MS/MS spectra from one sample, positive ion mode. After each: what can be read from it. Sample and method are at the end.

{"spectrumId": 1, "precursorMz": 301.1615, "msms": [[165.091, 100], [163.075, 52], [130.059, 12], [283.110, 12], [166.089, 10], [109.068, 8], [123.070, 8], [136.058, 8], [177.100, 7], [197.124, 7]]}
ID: Likely formula C11H20N6O4 ([M+H]+, ion C11H21N6O4+). A better scan would help confirm this. Confidence 0.77. Retention time: 2.2 min.
Possible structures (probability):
0.13 COCNc1nc(N(CO)COC)nc(N(CO)COC)n1 as [M+H-H2O]+
0.05 COCNc1nc(NC(C)=O)nc(N(COC)COC)n1 as [M+H]+
0.05 COCN(CO)c1nc(NCO)nc(N(COC)COC)n1 as [M+H-H2O]+
0.03 COCNc1nc(N(C)COC)nc(N(C=O)COC)n1 as [M+H]+
0.74 not listed

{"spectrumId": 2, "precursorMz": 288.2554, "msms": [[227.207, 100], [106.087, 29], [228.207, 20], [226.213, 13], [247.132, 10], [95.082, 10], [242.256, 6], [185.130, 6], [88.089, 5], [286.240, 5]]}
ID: Ion formula probably C16H34NO3+. A better scan would help confirm this. Much of the strong signal is not assigned to this ion. Retention time: 4.3 min.

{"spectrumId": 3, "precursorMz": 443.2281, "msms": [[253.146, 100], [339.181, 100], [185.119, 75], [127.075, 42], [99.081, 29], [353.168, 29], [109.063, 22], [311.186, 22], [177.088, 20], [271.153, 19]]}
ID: Precursor loses C5H8O4 to 311.186. Retention time: 4.5 min.

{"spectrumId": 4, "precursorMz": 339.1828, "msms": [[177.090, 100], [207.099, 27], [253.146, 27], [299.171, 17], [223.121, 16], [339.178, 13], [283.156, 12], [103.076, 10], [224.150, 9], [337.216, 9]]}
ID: Ranked ion formulas (unconfirmed): C19H23N4O2+ (score 0.15, explains 79%). Retention time: 4.6 min.

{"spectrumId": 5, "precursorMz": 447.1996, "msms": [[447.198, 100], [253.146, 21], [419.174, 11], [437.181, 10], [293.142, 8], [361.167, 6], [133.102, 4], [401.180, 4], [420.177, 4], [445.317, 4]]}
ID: Unknown. Retention time: 5.0 min.

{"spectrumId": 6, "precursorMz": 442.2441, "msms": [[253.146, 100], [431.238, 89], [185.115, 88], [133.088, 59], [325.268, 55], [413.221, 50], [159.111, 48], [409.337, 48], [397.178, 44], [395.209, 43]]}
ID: Unknown. Retention time: 5.2 min.

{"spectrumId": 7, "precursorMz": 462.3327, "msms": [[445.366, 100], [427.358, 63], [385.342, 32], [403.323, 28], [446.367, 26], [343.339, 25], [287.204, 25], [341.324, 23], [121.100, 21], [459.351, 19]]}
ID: No confident match or formula. Retention time: 6.3 min.

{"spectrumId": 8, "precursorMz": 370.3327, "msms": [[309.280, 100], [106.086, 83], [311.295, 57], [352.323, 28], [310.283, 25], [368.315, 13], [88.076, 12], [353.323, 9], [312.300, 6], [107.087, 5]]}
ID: A weak lead: FA 18:1 amide of diethanolamine, C22H43NO3, [M+H]+. Confidence 0.69. Retention time: 6.4 min.

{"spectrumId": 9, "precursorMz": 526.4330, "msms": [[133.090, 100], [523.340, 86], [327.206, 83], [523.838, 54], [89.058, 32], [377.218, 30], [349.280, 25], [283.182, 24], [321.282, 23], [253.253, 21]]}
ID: Small ions: 89.058 C4H9O2+. Often a marker: 89.058 (polyethylene glycol unit); isomers are possible. Retention time: 6.5 min.

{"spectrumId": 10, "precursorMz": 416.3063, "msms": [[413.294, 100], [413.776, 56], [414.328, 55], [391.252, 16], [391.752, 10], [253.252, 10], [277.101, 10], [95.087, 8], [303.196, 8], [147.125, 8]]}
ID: Small ions: 147.125 C5H15N4O+, 95.087 C7H11+. Retention time: 6.7 min.

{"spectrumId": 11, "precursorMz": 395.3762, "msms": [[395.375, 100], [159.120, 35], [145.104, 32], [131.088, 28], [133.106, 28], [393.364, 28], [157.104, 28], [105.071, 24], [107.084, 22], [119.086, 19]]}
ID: Small ions: 119.086 C9H11+. Retention time: 6.7 min.

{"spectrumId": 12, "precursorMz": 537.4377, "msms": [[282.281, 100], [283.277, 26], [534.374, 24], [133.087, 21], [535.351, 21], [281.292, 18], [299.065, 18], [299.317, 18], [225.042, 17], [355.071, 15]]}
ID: No confident match or formula. Retention time: 7.3 min.

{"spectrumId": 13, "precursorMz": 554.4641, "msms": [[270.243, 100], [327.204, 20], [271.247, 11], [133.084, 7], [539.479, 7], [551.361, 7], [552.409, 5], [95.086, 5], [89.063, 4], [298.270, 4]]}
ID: Likely siloxane background ion. A better scan would help confirm this. Confidence 0.93. Retention time: 7.3 min.

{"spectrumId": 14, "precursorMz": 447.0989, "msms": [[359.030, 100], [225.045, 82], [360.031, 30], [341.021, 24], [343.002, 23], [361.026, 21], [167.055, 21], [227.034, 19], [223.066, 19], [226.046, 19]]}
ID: Likely siloxane background ion. Confidence 0.95. Retention time: 7.4 min.

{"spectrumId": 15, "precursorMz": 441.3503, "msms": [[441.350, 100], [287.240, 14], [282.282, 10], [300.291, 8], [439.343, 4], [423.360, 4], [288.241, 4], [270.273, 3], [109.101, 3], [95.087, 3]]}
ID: Ranked ion formulas (unconfirmed): C28H45N2O2+ (score 0.28, explains 70%). Small ions: 95.087 C7H11+. Retention time: 7.5 min.

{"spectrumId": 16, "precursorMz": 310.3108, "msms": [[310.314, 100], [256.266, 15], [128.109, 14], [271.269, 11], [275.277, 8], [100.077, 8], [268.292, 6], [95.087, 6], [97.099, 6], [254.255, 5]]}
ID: A weak lead: FA 20:1 amide, C20H39NO, [M+H]+. A better scan would help confirm this. Confidence 0.68. Retention time: 7.6 min.

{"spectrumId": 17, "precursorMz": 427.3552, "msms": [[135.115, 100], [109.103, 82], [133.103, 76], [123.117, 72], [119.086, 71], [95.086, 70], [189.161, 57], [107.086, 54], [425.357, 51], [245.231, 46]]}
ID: Small ions: 123.117 C9H15+, 107.086 C8H11+. Retention time: 7.8 min.

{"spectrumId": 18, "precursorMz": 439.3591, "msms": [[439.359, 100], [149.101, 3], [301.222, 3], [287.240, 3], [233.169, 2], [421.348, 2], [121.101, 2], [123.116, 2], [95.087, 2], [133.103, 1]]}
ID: Composition C30H47O2+; not identified further. Retention time: 7.9 min.

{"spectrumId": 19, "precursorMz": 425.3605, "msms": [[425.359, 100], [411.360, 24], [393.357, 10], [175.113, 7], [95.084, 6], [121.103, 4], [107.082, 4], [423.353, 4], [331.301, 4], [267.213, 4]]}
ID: Small ions: 121.103 C9H13+. Retention time: 8.3 min.

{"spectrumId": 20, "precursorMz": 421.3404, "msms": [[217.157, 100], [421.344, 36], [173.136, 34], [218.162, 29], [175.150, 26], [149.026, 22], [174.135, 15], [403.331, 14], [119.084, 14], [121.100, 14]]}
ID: No annotation. Retention time: 8.3 min.

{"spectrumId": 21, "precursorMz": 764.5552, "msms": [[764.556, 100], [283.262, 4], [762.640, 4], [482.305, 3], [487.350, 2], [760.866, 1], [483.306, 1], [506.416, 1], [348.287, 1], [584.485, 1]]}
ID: Precursor loses C6H12O6 to 584.485. Retention time: 8.9 min.

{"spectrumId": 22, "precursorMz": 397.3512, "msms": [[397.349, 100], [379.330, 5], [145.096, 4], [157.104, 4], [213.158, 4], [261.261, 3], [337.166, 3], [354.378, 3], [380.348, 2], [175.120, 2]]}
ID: Ion formula probably C28H45O+. A better scan would help confirm this. Retention time: 9.1 min.

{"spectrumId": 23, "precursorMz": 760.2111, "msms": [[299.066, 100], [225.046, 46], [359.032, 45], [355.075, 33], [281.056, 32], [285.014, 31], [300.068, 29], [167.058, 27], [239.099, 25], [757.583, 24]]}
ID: Likely siloxane background ion. Confidence 0.95. Retention time: 9.2 min.

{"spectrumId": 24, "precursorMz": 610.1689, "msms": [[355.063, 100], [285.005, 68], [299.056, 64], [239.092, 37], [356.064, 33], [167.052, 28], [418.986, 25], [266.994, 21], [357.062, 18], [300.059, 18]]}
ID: Likely siloxane background ion. A better scan would help confirm this. Confidence 0.91. Retention time: 9.5 min.

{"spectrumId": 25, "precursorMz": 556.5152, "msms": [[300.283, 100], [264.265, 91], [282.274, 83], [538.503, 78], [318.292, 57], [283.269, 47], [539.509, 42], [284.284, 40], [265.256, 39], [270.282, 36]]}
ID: Precursor loses H2O to 538.503. Retention time: 9.5 min.

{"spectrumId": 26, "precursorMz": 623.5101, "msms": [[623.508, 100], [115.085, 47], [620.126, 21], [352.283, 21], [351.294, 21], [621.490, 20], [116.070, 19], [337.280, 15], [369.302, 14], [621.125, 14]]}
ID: Small ions: 116.070 C5H10NO2+, 115.085 C5H11N2O+. Retention time: 9.5 min.

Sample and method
Species named by the depositors: Actinomyces
MS platform: micrOTOF-Q II
Treatment: monoculture
Data set: Marine Actinos including LomC and Lym standards
Repository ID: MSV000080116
